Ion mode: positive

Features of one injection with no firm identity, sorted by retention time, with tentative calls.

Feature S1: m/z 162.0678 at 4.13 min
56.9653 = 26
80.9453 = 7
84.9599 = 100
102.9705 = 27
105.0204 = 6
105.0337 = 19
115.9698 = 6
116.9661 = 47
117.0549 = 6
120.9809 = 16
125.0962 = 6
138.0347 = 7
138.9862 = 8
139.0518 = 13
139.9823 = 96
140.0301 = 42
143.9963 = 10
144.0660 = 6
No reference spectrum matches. No formula scored well.

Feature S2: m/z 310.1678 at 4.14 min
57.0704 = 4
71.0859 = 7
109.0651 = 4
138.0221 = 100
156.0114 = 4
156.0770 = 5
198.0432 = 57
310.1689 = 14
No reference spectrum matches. Candidate ion formulas, none certain: C16H25ClN3O+, score 0.27; C13H28NO5S+, score 0.22. By mass alone: 71.0859 C5H11+.

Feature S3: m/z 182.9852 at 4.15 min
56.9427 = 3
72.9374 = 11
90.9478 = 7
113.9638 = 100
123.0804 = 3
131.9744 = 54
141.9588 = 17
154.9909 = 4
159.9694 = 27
Likely inorganic or metal-containing ion. (p = 0.80)

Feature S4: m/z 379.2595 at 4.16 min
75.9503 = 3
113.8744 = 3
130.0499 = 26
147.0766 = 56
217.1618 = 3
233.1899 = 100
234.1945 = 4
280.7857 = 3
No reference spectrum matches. Candidate ion formulas, none certain: C21H35N2O4+, score 0.78. Top candidate: [M+H]+ of C21H34N2O4. Under C21H35N2O4+: main product ions: 233.1899 C16H25O+, 147.0766 C5H11N2O3+, 130.0499 C5H8NO3+.

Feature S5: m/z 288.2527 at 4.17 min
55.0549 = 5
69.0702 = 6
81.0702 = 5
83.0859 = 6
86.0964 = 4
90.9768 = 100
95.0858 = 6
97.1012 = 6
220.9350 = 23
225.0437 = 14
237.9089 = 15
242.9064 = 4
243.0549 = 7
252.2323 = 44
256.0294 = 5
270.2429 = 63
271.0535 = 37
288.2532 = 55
Composition C16H34NO3+; not identified further. A better scan would help confirm this. Much of the strong signal is not assigned to this ion.

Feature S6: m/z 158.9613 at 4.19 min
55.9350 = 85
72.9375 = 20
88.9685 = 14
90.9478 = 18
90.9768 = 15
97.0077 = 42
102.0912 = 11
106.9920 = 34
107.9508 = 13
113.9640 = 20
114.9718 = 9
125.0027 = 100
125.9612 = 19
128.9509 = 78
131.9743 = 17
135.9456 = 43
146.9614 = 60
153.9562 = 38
Likely inorganic or metal-containing ion. (p = 0.80)

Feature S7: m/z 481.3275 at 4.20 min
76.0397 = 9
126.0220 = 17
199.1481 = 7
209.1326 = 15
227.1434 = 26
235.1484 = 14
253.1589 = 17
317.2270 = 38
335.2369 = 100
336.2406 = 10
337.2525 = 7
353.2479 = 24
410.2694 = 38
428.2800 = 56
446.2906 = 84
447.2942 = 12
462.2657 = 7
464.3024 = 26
[M+NH4]+ of C26H41NO6; best candidate, uncertain: 7-oxo-glycodeoxycholate, CC(CCC(=O)NCC(=O)O)C1CCC2C3C(=O)CC4CC(O)CCC4(C)C3CC(O)C12C. (p = 0.60).
Ranked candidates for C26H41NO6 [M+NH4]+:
0.60 7-oxo-glycodeoxycholate, CC(CCC(=O)NCC(=O)O)C1CCC2C3C(=O)CC4CC(O)CCC4(C)C3CC(O)C12C
0.40 none of these
Peak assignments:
76.0397 = C2H6NO2+
199.1481 = C15H19+
209.1326 = C16H17+
227.1434 = C16H19O+
235.1484 = C18H19+
253.1589 = C18H21O+
317.2270 = C24H29+
335.2369 = C24H31O+
337.2525 = C24H33O+
353.2479 = C24H33O2+
410.2694 = C26H36NO3+
428.2800 = C26H38NO4+
446.2906 = C26H40NO5+
464.3024 = C26H42NO6+

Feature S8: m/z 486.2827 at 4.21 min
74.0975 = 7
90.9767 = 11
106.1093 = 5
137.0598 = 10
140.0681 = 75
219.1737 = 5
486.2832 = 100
Ion formula probably C26H41NNaO6+. (p = 0.67).
Peak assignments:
74.0975 = C4H12N+
137.0598 = C8H9O2+
140.0681 = C5H11NNaO2+
219.1737 = C15H23O+
486.2832 = precursor

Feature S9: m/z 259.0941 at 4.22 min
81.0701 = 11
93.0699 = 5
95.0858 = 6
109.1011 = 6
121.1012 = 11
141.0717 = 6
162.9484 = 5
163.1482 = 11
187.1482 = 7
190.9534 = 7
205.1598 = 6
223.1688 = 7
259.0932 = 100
Ion formula probably C13H16NaO4+. This ion alone may not settle the call.

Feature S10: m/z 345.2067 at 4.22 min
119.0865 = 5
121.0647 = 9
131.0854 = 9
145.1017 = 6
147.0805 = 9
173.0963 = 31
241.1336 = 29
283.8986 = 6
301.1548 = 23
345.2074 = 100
Ion C21H29O4+, likely [M+H]+ of C21H28O4; structure open. (p = 0.70).
Ranked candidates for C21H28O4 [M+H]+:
0.40 Deprodone, CC(=O)C1(O)CCC2C3CCC4=CC(=O)C=CC4(C)C3C(O)CC21C
0.08 CC(=O)C1CCC2C3CCC4=CC(=O)C=CC4(C)C3C(O)CC12CO
0.06 CC1CC2C3CCC4=CC(=O)C=CC4(C)C3C(O)CC2(C)C1C(=O)O
0.03 CC12C=CC(=O)C=C1CCC1C2C(O)CC2(C)C1CCC2(C)C(=O)O
0.43 none of these
Peak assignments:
119.0865 = C9H11+
121.0647 = C8H9O+
131.0854 = C10H11+
145.1017 = C11H13+
147.0805 = C10H11O+
173.0963 = C12H13O+
345.2074 = precursor

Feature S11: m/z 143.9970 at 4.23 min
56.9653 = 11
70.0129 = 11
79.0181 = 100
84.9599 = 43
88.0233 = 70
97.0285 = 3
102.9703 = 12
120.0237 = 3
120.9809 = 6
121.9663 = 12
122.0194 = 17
Likely inorganic or metal-containing ion. A better scan would help confirm this. (p = 0.78)

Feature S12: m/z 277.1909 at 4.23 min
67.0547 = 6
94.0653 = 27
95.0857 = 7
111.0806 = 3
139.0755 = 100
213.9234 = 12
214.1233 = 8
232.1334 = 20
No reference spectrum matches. Candidate ion formulas, none certain: C16H25N2O2+, score 0.79. Top candidate: [M+H]+ of C16H24N2O2. Under C16H25N2O2+: fragments: 232.1334 C14H18NO2+, 214.1233 C14H16NO+, 139.0755 C8H11O2+, 95.0857 C7H11+, 94.0653 C6H8N+, 67.0547 C5H7+. Losses from the precursor: C2H7N to 232.1334.

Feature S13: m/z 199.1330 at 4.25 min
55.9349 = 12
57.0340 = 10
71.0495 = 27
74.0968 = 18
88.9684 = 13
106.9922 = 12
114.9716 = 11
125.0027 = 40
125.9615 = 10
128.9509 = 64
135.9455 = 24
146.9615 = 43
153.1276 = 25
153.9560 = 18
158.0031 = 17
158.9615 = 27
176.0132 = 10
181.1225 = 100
Ion formula probably C11H19O3+. Much of the strong signal is not assigned to this ion.

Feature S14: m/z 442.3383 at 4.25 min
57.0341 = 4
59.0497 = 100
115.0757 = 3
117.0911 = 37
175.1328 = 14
[M+NH4]+ of C21H44O8, probably PPG (7), CC(O)COC(C)COC(C)COC(C)COC(C)COC(C)COC(C)CO. Class: Organooxygen compounds. (p = 0.86).
Ranked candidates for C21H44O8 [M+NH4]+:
0.86 PPG (7), CC(O)COC(C)COC(C)COC(C)COC(C)COC(C)COC(C)CO
0.03 CC(O)COCC(C)OCC(C)OCC(C)OCC(C)OCC(C)OCC(C)O
0.11 none of these
Peak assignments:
59.0497 = C3H7O+
117.0911 = C6H13O2+
175.1328 = C9H19O3+

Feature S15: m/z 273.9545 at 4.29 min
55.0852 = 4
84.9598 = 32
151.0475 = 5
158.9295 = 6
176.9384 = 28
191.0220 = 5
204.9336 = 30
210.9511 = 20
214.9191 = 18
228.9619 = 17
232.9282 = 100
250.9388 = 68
Likely inorganic or metal-containing ion. (p = 0.80)

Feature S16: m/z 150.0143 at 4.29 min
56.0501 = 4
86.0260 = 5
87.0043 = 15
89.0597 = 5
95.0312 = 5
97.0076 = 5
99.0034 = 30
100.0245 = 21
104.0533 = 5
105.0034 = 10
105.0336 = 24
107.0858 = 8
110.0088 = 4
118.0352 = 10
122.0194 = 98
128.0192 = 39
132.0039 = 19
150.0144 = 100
Probably not a sample metabolite as such: magnesium adduct ion, MgC4H7O3Na+. (p = 0.51)

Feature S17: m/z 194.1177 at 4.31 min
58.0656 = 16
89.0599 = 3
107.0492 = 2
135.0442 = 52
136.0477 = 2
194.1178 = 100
[M]+ of C11H16NO2; best candidate, uncertain: (4-carboxyphenyl)methyl-trimethylazanium, C[N+](C)(C)Cc1ccc(C(=O)O)cc1. (p = 0.58).
Ranked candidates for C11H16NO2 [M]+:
0.58 (4-carboxyphenyl)methyl-trimethylazanium, C[N+](C)(C)Cc1ccc(C(=O)O)cc1
0.06 (3-carboxyphenyl)methyl-trimethylazanium, C[N+](C)(C)Cc1cccc(C(=O)O)c1
0.36 none of these
Peak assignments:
58.0656 = C3H8N+
107.0492 = C7H7O+
135.0442 = C8H7O2+
194.1178 = precursor

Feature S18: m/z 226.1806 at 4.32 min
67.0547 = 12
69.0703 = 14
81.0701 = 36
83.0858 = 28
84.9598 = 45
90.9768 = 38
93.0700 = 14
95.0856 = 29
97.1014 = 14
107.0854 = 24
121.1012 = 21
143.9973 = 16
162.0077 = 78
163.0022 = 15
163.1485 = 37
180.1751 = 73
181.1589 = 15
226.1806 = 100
Ion formula probably C13H24NO2+. (p = 0.80).
Peak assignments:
67.0547 = C5H7+
69.0703 = C5H9+
81.0701 = C6H9+
83.0858 = C6H11+
93.0700 = C7H9+
95.0856 = C7H11+
97.1014 = C7H13+
107.0854 = C8H11+
121.1012 = C9H13+
163.1485 = C12H19+
180.1751 = C12H22N+
181.1589 = C12H21O+
226.1806 = precursor

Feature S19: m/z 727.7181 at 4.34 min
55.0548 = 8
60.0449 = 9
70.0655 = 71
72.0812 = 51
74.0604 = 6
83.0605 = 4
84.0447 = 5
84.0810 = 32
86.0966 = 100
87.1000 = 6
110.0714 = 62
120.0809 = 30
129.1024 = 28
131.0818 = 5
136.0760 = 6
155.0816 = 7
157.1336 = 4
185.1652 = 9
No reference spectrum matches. No formula scored well. By mass alone: 155.0816 C7H11N2O2+, 136.0760 C8H10NO+, 131.0818 C5H11N2O2+, 129.1024 C6H13N2O+, 120.0809 C8H10N+, 110.0714 C5H8N3+, 86.0966 C5H12N+, 84.0810 C5H10N+, 84.0447 C4H6NO+, 74.0604 C3H8NO+, 72.0812 C4H10N+, 70.0655 C4H8N+, 60.0449 C2H6NO+, 55.0548 C4H7+. Commonly read as 120.0809 (phenylalanine immonium), 110.0714 (histidine immonium), 86.0966 (leucine or isoleucine immonium), though other structures fit.

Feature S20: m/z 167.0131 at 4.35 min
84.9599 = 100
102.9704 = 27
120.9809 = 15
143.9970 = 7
Likely inorganic or metal-containing ion. (p = 0.80)

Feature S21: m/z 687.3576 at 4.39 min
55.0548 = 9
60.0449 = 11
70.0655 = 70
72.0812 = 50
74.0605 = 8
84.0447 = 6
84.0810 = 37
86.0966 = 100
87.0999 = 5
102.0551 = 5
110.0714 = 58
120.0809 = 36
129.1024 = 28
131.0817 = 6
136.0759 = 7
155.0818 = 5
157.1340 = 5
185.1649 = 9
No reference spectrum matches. No formula scored well. By mass alone: 155.0818 C7H11N2O2+, 136.0759 C8H10NO+, 131.0817 C5H11N2O2+, 129.1024 C6H13N2O+, 120.0809 C8H10N+, 110.0714 C5H8N3+, 102.0551 C4H8NO2+, 86.0966 C5H12N+, 84.0810 C5H10N+, 84.0447 C4H6NO+, 74.0605 C3H8NO+, 72.0812 C4H10N+, 70.0655 C4H8N+, 60.0449 C2H6NO+, 55.0548 C4H7+. Commonly read as 120.0809 (phenylalanine immonium), 110.0714 (histidine immonium), 86.0966 (leucine or isoleucine immonium), though other structures fit.

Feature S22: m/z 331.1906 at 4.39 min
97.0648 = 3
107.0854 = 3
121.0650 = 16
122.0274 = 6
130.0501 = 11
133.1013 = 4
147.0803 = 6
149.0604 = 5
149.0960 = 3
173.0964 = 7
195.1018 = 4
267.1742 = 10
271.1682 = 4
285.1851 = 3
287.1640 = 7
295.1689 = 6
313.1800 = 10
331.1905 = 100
Ion C20H27O4+, likely [M+H]+ of C20H26O4; structure open. (p = 0.90).
Ranked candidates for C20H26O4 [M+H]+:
0.17 CC12CCC(=O)C=C1CCC1C2C(=O)CC2(C)C(C(=O)O)CCC12 (in silico)
0.04 CC12C=CC(=O)CC1=CCC1C2CCC2(C)C1CCC2(O)C(=O)O
0.79 none of these
Peak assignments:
97.0648 = C6H9O+
107.0854 = C8H11+
121.0650 = C8H9O+
133.1013 = C10H13+
147.0803 = C10H11O+
149.0604 = C9H9O2+
149.0960 = C10H13O+
173.0964 = C12H13O+
195.1018 = C11H15O3+
267.1742 = C19H23O+
285.1851 = C19H25O2+
287.1640 = C18H23O3+
295.1689 = C20H23O2+
313.1800 = C20H25O3+
331.1905 = precursor

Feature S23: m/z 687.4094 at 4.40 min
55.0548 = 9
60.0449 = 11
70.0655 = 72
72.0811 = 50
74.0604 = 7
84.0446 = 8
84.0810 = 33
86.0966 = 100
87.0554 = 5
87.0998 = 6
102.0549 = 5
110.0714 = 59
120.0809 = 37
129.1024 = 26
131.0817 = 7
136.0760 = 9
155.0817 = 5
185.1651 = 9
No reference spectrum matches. No formula scored well. By mass alone: 155.0817 C7H11N2O2+, 136.0760 C8H10NO+, 131.0817 C5H11N2O2+, 129.1024 C6H13N2O+, 120.0809 C8H10N+, 110.0714 C5H8N3+, 87.0554 C3H7N2O+, 86.0966 C5H12N+, 84.0810 C5H10N+, 84.0446 C4H6NO+, 74.0604 C3H8NO+, 72.0811 C4H10N+, 70.0655 C4H8N+, 60.0449 C2H6NO+, 55.0548 C4H7+. Commonly read as 120.0809 (phenylalanine immonium), 110.0714 (histidine immonium), 86.0966 (leucine or isoleucine immonium), though other structures fit.

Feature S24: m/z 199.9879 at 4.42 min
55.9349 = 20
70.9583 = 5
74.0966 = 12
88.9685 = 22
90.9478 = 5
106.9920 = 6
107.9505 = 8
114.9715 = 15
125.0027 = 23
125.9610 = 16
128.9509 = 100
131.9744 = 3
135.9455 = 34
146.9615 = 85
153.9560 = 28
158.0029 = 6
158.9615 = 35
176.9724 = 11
Likely inorganic or metal-containing ion. (p = 0.80)

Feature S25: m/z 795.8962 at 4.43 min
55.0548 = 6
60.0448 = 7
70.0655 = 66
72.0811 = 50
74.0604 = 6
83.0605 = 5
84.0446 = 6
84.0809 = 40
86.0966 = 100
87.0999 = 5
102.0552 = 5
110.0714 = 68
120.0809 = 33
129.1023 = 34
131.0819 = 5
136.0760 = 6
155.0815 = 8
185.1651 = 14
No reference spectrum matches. No formula scored well. By mass alone: 155.0815 C7H11N2O2+, 136.0760 C8H10NO+, 129.1023 C6H13N2O+, 120.0809 C8H10N+, 110.0714 C5H8N3+, 86.0966 C5H12N+, 84.0809 C5H10N+, 84.0446 C4H6NO+, 83.0605 C4H7N2+, 74.0604 C3H8NO+, 72.0811 C4H10N+, 70.0655 C4H8N+, 60.0448 C2H6NO+, 55.0548 C4H7+. Commonly read as 120.0809 (phenylalanine immonium), 110.0714 (histidine immonium), 86.0966 (leucine or isoleucine immonium), though other structures fit.
